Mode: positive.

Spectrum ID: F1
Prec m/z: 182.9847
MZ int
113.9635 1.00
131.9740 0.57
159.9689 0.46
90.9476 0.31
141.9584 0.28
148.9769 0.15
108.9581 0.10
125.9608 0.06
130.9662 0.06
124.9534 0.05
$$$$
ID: Probably not a sample metabolite as such: iron adduct ion, FeC5H7N2O2+. (p = 0.91). tR 3.9 min.

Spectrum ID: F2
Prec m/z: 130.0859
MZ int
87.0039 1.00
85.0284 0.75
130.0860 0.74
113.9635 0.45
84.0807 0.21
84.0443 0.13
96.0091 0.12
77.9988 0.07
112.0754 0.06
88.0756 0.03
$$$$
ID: Ion formula C6H12NO2+; adduct and structure open. tR 3.9 min.

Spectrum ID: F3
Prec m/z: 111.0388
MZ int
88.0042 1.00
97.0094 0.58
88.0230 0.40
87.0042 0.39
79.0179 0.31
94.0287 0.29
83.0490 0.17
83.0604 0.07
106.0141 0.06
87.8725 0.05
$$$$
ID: No formula scored well. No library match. tR 4.0 min.

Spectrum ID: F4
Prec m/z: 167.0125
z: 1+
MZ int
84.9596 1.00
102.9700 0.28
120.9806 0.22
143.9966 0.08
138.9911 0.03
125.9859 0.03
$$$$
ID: Reads as inorganic or metal-containing ion. (p = 0.80). tR 4.0 min.

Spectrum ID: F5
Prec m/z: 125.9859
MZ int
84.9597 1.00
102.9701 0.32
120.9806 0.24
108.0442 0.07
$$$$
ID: Probably not a sample metabolite as such: calcium adduct ion, CaC3H4NO2+. (p = 0.65). tR 4.0 min.

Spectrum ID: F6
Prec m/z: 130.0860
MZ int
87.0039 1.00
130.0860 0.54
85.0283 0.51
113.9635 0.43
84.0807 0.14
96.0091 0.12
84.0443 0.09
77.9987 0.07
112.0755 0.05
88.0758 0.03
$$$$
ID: Likely formula C6H11NO2 ([M+H]+, ion C6H12NO2+). Much of the strong signal is not assigned to this ion. tR 4.0 min.

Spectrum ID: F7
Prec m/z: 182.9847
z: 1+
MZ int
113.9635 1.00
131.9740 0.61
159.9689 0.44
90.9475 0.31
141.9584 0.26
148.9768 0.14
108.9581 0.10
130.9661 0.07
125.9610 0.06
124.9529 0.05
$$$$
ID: Probably not a sample metabolite as such: iron adduct ion, FeC5H7N2O2+. (p = 0.91). tR 4.0 min.

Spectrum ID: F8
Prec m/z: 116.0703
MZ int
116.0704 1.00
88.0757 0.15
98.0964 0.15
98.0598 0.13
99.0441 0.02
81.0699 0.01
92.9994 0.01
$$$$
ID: Likely formula C5H9NO2 ([M+H]+, ion C5H10NO2+). (p = 0.82). tR 4.0 min.
Annotated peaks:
88.0757 C4H10NO+ loss of CO
98.0598 C5H8NO+ loss of H2O
99.0441 C5H7O2+ loss of NH3
116.0704 C5H10NO2+ (precursor)

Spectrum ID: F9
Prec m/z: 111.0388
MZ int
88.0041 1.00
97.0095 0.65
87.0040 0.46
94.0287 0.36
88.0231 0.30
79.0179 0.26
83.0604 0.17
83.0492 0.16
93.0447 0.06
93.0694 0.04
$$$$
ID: No formula scored well. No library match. tR 4.1 min.

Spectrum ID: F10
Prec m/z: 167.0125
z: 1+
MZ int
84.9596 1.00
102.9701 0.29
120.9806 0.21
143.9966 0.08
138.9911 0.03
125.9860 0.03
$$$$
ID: Reads as inorganic or metal-containing ion. (p = 0.80). tR 4.1 min.

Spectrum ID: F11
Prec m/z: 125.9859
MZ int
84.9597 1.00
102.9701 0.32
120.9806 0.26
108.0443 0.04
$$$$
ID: Probably not a sample metabolite as such: calcium adduct ion, CaC3H4NO2+. (p = 0.65). tR 4.1 min.

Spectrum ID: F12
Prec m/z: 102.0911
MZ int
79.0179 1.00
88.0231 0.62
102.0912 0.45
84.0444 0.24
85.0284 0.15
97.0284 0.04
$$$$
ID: Best ion formula, uncertain: C5H12NO+. Possibly formed in the source. Much of the strong signal is not assigned to this ion. tR 4.1 min.

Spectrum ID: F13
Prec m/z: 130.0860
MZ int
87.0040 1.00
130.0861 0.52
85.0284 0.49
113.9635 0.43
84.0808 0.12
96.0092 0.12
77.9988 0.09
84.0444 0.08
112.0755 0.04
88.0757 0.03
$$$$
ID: Likely formula C6H11NO2 ([M+H]+, ion C6H12NO2+). Much of the strong signal is not assigned to this ion. tR 4.1 min.

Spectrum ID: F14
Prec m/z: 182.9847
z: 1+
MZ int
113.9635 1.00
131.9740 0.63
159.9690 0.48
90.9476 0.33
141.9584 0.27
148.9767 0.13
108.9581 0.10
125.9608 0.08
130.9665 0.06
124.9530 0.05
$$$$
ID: Probably not a sample metabolite as such: iron adduct ion, FeC5H7N2O2+. (p = 0.91). tR 4.1 min.

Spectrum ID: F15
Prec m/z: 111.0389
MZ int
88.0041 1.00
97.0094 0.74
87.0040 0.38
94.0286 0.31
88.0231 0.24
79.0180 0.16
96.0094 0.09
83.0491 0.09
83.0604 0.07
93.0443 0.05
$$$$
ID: No formula scored well. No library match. tR 4.2 min.

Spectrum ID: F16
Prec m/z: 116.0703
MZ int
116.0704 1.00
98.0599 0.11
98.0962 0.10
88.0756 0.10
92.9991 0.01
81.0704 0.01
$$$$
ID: Likely formula C5H9NO2 ([M+H]+, ion C5H10NO2+). (p = 0.89). tR 4.2 min.
Annotated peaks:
88.0756 C4H10NO+ loss of CO
98.0599 C5H8NO+ loss of H2O
116.0704 C5H10NO2+ (precursor)
Candidates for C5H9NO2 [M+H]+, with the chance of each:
3-hydroxy-4-methylpyrrolidin-2-one, CC1CNC(=O)C1O 0.13
N-(oxetan-2-ylmethyl)formamide, O=CNCC1CCO1 0.06
something else 0.81

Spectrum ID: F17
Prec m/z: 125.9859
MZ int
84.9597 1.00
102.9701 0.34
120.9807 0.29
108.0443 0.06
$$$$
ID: Probably not a sample metabolite as such: calcium adduct ion, CaC3H4NO2+. (p = 0.65). tR 4.2 min.

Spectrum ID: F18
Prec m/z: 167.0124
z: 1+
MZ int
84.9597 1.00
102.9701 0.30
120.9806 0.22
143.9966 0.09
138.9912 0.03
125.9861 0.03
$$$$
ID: Reads as inorganic or metal-containing ion. (p = 0.80). tR 4.3 min.

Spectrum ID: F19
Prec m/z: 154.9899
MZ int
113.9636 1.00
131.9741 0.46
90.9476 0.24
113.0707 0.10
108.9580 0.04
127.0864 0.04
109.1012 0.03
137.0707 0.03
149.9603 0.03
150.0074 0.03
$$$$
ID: Reads as inorganic or metal-containing ion. (p = 0.80). tR 4.3 min.

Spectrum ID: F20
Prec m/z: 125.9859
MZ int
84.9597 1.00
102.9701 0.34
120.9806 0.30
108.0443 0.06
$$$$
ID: Probably not a sample metabolite as such: calcium adduct ion, CaC3H4NO2+. (p = 0.65). tR 4.3 min.

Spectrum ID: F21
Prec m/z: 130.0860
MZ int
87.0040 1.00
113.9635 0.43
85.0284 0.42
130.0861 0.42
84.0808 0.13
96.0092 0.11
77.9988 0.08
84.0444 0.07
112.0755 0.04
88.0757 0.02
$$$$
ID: Likely formula C6H11NO2 ([M+H]+, ion C6H12NO2+). Much of the strong signal is not assigned to this ion. tR 4.3 min.

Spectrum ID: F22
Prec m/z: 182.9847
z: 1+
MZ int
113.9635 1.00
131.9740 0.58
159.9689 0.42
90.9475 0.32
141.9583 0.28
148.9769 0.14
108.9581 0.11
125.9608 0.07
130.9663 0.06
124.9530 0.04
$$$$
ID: Probably not a sample metabolite as such: iron adduct ion, FeC5H7N2O2+. (p = 0.91). tR 4.3 min.

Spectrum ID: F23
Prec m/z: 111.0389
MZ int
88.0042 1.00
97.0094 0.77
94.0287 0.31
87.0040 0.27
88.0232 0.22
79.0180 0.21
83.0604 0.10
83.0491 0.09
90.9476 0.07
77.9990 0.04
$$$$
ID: No formula scored well. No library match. tR 4.4 min.

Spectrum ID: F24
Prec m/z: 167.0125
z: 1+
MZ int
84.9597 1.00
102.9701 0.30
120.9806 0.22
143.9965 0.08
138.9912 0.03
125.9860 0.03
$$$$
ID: Reads as inorganic or metal-containing ion. (p = 0.80). tR 4.4 min.

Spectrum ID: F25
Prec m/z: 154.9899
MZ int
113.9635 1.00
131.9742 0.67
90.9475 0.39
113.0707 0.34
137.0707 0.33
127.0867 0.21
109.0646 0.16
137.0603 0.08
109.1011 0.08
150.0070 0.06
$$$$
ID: Reads as inorganic or metal-containing ion. (p = 0.80). tR 4.4 min.

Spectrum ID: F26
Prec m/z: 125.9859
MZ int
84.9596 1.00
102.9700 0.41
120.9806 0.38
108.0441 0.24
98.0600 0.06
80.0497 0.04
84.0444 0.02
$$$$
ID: Probably not a sample metabolite as such: calcium adduct ion, CaC3H4NO2+. (p = 0.65). tR 4.4 min.

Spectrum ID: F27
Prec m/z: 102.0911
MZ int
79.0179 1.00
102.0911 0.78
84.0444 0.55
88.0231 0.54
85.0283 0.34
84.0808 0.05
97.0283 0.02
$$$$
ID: Ion formula C5H12NO+; adduct and structure open. Much of the strong signal is not assigned to this ion. tR 4.4 min.

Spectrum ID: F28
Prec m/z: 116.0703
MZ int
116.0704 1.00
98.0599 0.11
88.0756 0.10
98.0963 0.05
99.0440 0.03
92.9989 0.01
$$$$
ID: Ion formula C5H10NO2+; adduct and structure open. (p = 1.00). tR 4.4 min.
Annotated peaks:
88.0756 C4H10NO+ loss of CO
98.0599 C5H8NO+ loss of H2O
99.0440 C5H7O2+ loss of NH3
116.0704 C5H10NO2+ (precursor)
Candidates, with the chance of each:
N-Lactoyl ethanolamine, CC(O)C(=O)NCCO as [M+H-H2O]+ 0.30
4-amino-3-oxopentanal, CC(N)C(=O)CC=O as [M+H]+ 0.08
something else 0.62

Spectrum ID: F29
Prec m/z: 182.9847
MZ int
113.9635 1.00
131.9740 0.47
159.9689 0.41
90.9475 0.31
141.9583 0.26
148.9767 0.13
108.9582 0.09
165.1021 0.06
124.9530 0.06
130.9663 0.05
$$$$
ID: Probably not a sample metabolite as such: iron adduct ion, FeC5H7N2O2+. (p = 0.91). tR 4.4 min.

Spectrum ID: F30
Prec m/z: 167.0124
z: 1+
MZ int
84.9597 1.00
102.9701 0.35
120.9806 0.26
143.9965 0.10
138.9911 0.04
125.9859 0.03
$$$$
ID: Reads as inorganic or metal-containing ion. (p = 0.80). tR 4.5 min.

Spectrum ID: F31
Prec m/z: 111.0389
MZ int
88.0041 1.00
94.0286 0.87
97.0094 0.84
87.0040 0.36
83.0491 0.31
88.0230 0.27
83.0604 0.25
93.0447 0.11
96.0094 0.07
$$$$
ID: No formula scored well. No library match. tR 4.5 min.

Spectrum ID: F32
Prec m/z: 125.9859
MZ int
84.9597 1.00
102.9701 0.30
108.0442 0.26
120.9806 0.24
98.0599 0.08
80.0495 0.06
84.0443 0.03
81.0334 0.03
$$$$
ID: Probably not a sample metabolite as such: calcium adduct ion, CaC3H4NO2+. (p = 0.65). tR 4.5 min.

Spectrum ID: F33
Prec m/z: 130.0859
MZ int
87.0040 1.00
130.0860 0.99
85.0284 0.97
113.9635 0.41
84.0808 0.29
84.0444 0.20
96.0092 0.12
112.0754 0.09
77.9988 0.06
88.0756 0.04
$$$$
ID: Ion formula C6H12NO2+; adduct and structure open. tR 4.5 min.

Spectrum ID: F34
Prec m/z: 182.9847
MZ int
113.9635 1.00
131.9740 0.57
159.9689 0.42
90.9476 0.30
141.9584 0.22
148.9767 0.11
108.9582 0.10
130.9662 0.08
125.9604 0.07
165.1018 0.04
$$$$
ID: Probably not a sample metabolite as such: iron adduct ion, FeC5H7N2O2+. (p = 0.91). tR 4.5 min.

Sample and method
MS platform: Q Exactive
Preparation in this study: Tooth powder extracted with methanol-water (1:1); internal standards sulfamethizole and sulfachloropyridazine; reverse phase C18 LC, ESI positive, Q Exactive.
Material: tea stain extract
Run type: standard
Method: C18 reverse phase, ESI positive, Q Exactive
Extract: methanol-water (1:1)
Project: phase2 1000 teeth
Accession: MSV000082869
